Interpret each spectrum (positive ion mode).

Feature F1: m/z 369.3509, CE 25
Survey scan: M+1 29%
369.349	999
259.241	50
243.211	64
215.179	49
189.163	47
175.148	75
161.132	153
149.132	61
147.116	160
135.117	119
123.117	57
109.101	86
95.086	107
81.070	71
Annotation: Fragments with one fitting formula: 161.132 C12H17+, 149.132 C11H17+, 135.117 C10H15+, 123.117 C9H15+, 109.101 C8H13+, 95.086 C7H11+, 81.070 C6H9+. Formula: undetermined. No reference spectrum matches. tR 14.7 min.

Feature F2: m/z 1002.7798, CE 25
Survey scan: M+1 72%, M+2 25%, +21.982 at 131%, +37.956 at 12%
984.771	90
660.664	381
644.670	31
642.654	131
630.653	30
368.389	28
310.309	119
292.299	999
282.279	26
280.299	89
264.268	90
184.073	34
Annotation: A weak lead: Hex2Cer 44:1;O2, C56H107NO13, [M+H]+. (p = 0.60). tR 14.6 min.
Annotated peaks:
  m/z 984.771 C56H106NO12+ (H2O lost)
  m/z 660.664 C44H86NO2+
  m/z 642.654 C44H84NO+
  m/z 292.299 C20H38N+
  m/z 280.299 C19H38N+
  m/z 264.268 C18H34N+

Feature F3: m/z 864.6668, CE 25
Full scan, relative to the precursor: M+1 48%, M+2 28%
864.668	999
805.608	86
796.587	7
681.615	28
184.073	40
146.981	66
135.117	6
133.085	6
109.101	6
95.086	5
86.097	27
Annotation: Fragments with one fitting formula: 135.117 C10H15+, 109.101 C8H13+, 95.086 C7H11+, 86.097 C5H12N+. Formula: undetermined. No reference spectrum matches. tR 14.7 min.

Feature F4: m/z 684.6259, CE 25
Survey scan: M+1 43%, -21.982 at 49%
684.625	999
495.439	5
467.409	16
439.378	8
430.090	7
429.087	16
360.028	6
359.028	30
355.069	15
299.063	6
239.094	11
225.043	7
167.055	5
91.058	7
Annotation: Likely siloxane background ion. (p = 0.95). tR 14.7 min.

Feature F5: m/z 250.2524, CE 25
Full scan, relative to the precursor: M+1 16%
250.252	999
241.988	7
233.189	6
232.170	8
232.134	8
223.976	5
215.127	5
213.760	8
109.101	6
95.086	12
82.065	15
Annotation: Tentative composition C17H32N+. May be an in-source fragment. tR 14.7 min.

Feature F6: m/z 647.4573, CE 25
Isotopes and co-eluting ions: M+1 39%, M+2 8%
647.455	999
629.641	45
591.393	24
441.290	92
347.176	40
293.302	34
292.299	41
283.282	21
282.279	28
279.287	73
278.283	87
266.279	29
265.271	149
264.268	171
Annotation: Tentative composition C42H64O3P+. This spectrum alone may not be enough to confirm it. tR 14.6 min.

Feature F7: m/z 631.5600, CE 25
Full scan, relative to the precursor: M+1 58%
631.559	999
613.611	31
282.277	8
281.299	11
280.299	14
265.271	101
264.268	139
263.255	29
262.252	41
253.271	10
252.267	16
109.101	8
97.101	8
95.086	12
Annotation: Fragments with one fitting formula: 109.101 C8H13+, 97.101 C7H13+, 95.086 C7H11+. Formula: undetermined. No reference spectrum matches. tR 14.7 min.

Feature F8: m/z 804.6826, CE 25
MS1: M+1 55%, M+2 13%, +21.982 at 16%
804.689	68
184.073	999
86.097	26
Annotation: Likely formula C46H94NO7P ([M+H]+, ion C46H95NO7P+). Likely class: Glycerophospholipids. (p = 0.89). tR 14.6 min.
Annotated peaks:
  m/z 804.689 precursor
  m/z 184.073 C5H15NO4P+

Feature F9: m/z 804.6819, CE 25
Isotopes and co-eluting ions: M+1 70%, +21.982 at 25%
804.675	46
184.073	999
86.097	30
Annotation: Likely formula C46H94NO7P ([M+H]+, ion C46H95NO7P+). Likely class: Glycerophospholipids. (p = 0.89). tR 14.7 min.
Annotated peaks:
  m/z 804.675 precursor
  m/z 184.073 C5H15NO4P+

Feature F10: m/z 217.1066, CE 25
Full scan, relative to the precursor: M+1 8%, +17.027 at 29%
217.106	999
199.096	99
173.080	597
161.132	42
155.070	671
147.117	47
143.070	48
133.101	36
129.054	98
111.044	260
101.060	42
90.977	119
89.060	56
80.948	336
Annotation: Likely formula C10H16O5 ([M+H]+, ion C10H17O5+). (p = 0.79). tR 14.6 min.
Annotated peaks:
  m/z 217.106 precursor
  m/z 199.096 C10H15O4+ (H2O lost)
  m/z 173.080 C8H13O4+ (C2H4O lost)
  m/z 155.070 C8H11O3+ (C2H6O2 lost)
  m/z 143.070 C7H11O3+ (C3H6O2 lost)
  m/z 129.054 C6H9O3+ (C4H8O2 lost)
  m/z 111.044 C6H7O2+
  m/z 101.060 C5H9O2+
  m/z 89.060 C4H9O2+
Chance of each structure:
  Lactone G (AA-DEG), O=C1CCCCC(=O)OCCOCCO1 as [M+H]+, p=29%
  bis(2-hydroxyethyl) hexanedioate, O=C(CCCCC(=O)OCCO)OCCO as [M+H-H2O]+, p=5%
  other, p=66%

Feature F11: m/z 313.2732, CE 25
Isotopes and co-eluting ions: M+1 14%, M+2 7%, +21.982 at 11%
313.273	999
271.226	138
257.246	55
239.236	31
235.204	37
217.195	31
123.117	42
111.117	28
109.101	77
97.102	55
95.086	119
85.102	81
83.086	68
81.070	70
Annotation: Likely the lipid MG 16:0 (C19H38O4, [M+H-H2O]+). (p = 0.72). tR 14.5 min.
Annotated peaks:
  m/z 313.273 precursor
  m/z 271.226 C16H31O3+ (C3H6 lost)
  m/z 217.195 C16H25+ (C3H12O3 lost)
  m/z 123.117 C9H15+
  m/z 111.117 C8H15+
  m/z 109.101 C8H13+
  m/z 97.102 C7H13+
  m/z 95.086 C7H11+
  m/z 85.102 C6H13+
  m/z 83.086 C6H11+
  m/z 81.070 C6H9+

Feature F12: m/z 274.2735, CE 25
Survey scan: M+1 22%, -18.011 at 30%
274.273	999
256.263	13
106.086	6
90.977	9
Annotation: Ion formula C16H36NO2+; adduct and structure open. (p = 1.00). tR 14.6 min.
Annotated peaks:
  m/z 274.273 precursor
  m/z 256.263 C16H34NO+ (H2O lost)
  m/z 106.086 C4H12NO2+
Chance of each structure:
  Palmitic acid, CCCCCCCCCCCCCCCC(=O)O as [M+NH4]+, p=30%
  Lauryldiethanolamine, CCCCCCCCCCCCN(CCO)CCO as [M+H]+, p=5%
  other, p=65%

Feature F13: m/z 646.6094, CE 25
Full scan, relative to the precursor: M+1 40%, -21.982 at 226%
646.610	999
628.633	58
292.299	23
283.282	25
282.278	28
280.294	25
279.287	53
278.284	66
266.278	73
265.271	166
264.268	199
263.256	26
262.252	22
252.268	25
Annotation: Ion formula C42H80NO3+; adduct and structure open. A better scan would help confirm this. tR 14.6 min.

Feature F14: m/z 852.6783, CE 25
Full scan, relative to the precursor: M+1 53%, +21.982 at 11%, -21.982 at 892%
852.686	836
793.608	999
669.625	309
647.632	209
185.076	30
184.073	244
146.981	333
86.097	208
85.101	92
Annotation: Likely formula C48H96NO7P ([M+Na]+, ion C48H96NNaO7P+). (p = 0.76). tR 14.6 min.
Annotated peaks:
  m/z 852.686 precursor
  m/z 793.608 C45H87NaO7P+ (C3H9N lost)
  m/z 146.981 C2H5NaO4P+
  m/z 86.097 C5H12N+
  m/z 85.101 C6H13+

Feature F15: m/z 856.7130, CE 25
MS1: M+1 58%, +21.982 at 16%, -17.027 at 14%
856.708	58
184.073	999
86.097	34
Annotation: Likely formula C50H98NO7P ([M+H]+, ion C50H99NO7P+). Likely class: Glycerophospholipids. (p = 0.84). tR 14.8 min.
Annotated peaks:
  m/z 856.708 precursor
  m/z 184.073 C5H15NO4P+

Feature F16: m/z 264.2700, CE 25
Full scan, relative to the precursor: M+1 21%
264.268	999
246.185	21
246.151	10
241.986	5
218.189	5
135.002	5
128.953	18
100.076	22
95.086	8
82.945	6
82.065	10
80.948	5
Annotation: Fragments with one fitting formula: 95.086 C7H11+, 82.065 C5H8N+. Formula: undetermined. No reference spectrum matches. tR 14.5 min.

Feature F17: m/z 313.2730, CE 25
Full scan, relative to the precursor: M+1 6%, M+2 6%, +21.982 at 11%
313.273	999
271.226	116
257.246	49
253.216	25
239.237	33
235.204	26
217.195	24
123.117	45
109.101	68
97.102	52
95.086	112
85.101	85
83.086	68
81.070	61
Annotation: Likely the lipid MG 16:0 (C19H38O4, [M+H-H2O]+). (p = 0.72). tR 14.7 min.
Annotated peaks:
  m/z 313.273 precursor
  m/z 271.226 C16H31O3+ (C3H6 lost)
  m/z 253.216 C16H29O2+ (C3H8O lost)
  m/z 239.237 C16H31O+ (C3H6O2 lost)
  m/z 217.195 C16H25+ (C3H12O3 lost)
  m/z 123.117 C9H15+
  m/z 109.101 C8H13+
  m/z 97.102 C7H13+
  m/z 95.086 C7H11+
  m/z 85.101 C6H13+
  m/z 83.086 C6H11+
  m/z 81.070 C6H9+

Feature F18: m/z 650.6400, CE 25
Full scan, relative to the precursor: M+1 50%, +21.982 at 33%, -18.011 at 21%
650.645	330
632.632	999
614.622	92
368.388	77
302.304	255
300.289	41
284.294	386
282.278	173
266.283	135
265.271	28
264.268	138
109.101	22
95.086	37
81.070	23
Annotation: Ion formula C42H84NO3+; adduct and structure open. tR 14.7 min.

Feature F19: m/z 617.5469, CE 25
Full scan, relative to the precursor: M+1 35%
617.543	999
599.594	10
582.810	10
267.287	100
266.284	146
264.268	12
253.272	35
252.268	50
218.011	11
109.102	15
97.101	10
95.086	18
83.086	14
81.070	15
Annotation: Fragments with one fitting formula: 109.102 C8H13+, 97.101 C7H13+, 95.086 C7H11+, 83.086 C6H11+, 81.070 C6H9+. Formula: undetermined. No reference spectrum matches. tR 14.5 min.

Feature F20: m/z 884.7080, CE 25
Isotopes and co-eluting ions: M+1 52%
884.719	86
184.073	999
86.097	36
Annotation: Tentative composition C51H99NO8P+. Likely class: Glycerophospholipids. (p = 0.88). tR 14.5 min.
Annotated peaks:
  m/z 884.719 precursor
  m/z 184.073 C5H15NO4P+

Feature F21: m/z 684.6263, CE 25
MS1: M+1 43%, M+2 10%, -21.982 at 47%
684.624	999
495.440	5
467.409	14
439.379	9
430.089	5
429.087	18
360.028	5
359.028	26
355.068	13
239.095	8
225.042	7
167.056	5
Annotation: Ion formula C43H83NNaO3+; adduct and structure open. This ion alone may not settle the call. tR 14.5 min.

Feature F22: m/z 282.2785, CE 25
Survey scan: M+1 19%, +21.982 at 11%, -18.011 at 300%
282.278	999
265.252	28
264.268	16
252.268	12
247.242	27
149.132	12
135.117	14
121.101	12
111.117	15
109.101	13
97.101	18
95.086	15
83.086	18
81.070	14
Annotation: Ion formula C18H36NO+; adduct and structure open. May be an in-source fragment. (p = 0.99). tR 14.7 min.
Annotated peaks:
  m/z 282.278 precursor
  m/z 264.268 C18H34N+ (H2O lost)
  m/z 252.268 C17H34N+ (CH2O lost)
  m/z 247.242 C18H31+ (H2O + NH3 lost)
  m/z 149.132 C11H17+
  m/z 135.117 C10H15+
  m/z 121.101 C9H13+
  m/z 111.117 C8H15+
  m/z 109.101 C8H13+
  m/z 97.101 C7H13+
  m/z 95.086 C7H11+
  m/z 83.086 C6H11+
  m/z 81.070 C6H9+

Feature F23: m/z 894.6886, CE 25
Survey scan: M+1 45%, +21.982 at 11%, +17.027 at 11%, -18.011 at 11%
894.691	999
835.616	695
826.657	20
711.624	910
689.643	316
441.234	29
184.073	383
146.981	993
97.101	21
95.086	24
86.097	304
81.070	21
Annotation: Likely the lipid PC 42:1 (C50H98NO8P, [M+Na]+). This ion alone may not settle the call. (p = 0.89). tR 14.7 min.
Annotated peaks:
  m/z 894.691 precursor
  m/z 711.624 C45H84NaO4+
  m/z 146.981 C2H5NaO4P+
  m/z 86.097 C5H12N+

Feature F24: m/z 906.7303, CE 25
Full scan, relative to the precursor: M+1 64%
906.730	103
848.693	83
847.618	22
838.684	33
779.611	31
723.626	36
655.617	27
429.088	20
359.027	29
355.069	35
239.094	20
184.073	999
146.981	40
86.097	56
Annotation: Likely formula C54H100NO7P ([M+H]+, ion C54H101NO7P+). (p = 0.82). tR 14.6 min.
Annotated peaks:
  m/z 906.730 precursor
  m/z 184.073 C5H15NO4P+
  m/z 86.097 C5H12N+

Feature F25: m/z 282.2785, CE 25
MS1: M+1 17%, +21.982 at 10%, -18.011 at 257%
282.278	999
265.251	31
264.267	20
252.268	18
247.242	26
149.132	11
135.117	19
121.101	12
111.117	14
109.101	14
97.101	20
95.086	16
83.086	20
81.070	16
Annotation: Ion formula C18H36NO+; adduct and structure open. May be an in-source fragment. (p = 1.00). tR 14.6 min.
Annotated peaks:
  m/z 282.278 precursor
  m/z 252.268 C17H34N+ (CH2O lost)
  m/z 247.242 C18H31+ (H2O + NH3 lost)
  m/z 149.132 C11H17+
  m/z 135.117 C10H15+
  m/z 121.101 C9H13+
  m/z 111.117 C8H15+
  m/z 109.101 C8H13+
  m/z 97.101 C7H13+
  m/z 95.086 C7H11+
  m/z 83.086 C6H11+
  m/z 81.070 C6H9+

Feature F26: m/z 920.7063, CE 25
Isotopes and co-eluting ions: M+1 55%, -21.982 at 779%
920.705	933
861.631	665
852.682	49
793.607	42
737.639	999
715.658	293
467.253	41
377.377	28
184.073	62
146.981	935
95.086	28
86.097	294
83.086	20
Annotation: Tentative composition C52H100NNaO8P+. tR 14.7 min.

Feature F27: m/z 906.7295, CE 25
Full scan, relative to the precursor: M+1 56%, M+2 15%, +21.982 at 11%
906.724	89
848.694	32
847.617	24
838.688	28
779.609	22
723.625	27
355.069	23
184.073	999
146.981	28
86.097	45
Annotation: Tentative composition C54H101NO7P+. This ion alone may not settle the call. (p = 0.71). tR 14.5 min.
Annotated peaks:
  m/z 906.724 precursor
  m/z 184.073 C5H15NO4P+
  m/z 86.097 C5H12N+

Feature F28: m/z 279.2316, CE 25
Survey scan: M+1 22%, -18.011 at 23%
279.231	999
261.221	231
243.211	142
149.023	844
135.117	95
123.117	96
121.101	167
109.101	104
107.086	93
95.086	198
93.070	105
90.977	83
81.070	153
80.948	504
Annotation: Ion formula C18H31O2+; adduct and structure open. Likely class: Fatty Acyls. (p = 1.00). tR 14.5 min.
Annotated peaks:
  m/z 279.231 precursor
  m/z 261.221 C18H29O+ (H2O lost)
  m/z 243.211 C18H27+ (2 H2O lost)
  m/z 135.117 C10H15+
  m/z 123.117 C9H15+
  m/z 121.101 C9H13+
  m/z 109.101 C8H13+
  m/z 107.086 C8H11+
  m/z 95.086 C7H11+
  m/z 93.070 C7H9+
  m/z 81.070 C6H9+

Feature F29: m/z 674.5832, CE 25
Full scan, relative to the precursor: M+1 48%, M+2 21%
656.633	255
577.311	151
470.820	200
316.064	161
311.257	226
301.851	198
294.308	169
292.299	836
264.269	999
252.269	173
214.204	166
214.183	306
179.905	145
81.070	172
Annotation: Ion formula C41H81KNO3+; adduct and structure open. This ion alone may not settle the call. tR 14.6 min.

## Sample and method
Source: Homo sapiens
Mass spectrometer: ABI Sciex 6600 TripleTOF
Sample: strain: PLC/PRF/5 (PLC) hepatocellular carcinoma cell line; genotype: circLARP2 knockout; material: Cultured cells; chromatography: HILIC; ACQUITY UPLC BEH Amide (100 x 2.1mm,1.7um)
Data set: A Mammalian Conserved Circular RNA CircLARP2 Regulates Hepatocellular Carcinoma Metastasis and Lipid Metabolism (Part 1)
